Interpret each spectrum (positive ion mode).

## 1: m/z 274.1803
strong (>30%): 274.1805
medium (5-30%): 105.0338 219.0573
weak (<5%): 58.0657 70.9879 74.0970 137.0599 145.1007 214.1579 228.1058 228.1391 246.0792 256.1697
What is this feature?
Best ion formula, uncertain: C17H24NO2+. (p = 0.70). tR 2.5 min.
Assigned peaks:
m/z 274.1805 C17H24NO2+ precursor
m/z 256.1697 C17H22NO+
m/z 228.1391 C15H18NO+
m/z 145.1007 C11H13+
m/z 137.0599 C8H9O2+
m/z 105.0338 C7H5O+
m/z 74.0970 C4H12N+
m/z 58.0657 C3H8N+

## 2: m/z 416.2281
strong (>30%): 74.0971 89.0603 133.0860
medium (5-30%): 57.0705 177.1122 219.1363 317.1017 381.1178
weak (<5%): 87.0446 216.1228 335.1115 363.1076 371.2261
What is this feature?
Ranked ion formulas (unconfirmed): C20H34NO8+ 0.73. If C20H34NO8+: assigned ions: 216.1228 C10H18NO4+, 177.1122 C8H17O4+, 133.0860 C6H13O3+, 89.0603 C4H9O2+, 87.0446 C4H7O2+, 57.0705 C4H9+. tR 2.8 min.

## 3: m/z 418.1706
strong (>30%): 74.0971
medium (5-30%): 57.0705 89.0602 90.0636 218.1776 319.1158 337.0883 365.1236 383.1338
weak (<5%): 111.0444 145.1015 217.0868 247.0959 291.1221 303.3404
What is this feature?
Best ion formula, uncertain: C18H28NO10+. This ion alone may not settle the call. (p = 0.62). tR 3.1 min.
Assigned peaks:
m/z 383.1338 C18H23O9+
m/z 365.1236 C18H21O8+
m/z 217.0868 C13H13O3+
m/z 145.1015 C11H13+
m/z 111.0444 C6H7O2+
m/z 89.0602 C4H9O2+
m/z 74.0971 C4H12N+
m/z 57.0705 C4H9+

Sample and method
Source given for the study: environmental samples
Mass spectrometer: Q Exactive
Setting: shipboard incubation experiment
Method: LC-MS/MS positive mode, Q Exactive
Material: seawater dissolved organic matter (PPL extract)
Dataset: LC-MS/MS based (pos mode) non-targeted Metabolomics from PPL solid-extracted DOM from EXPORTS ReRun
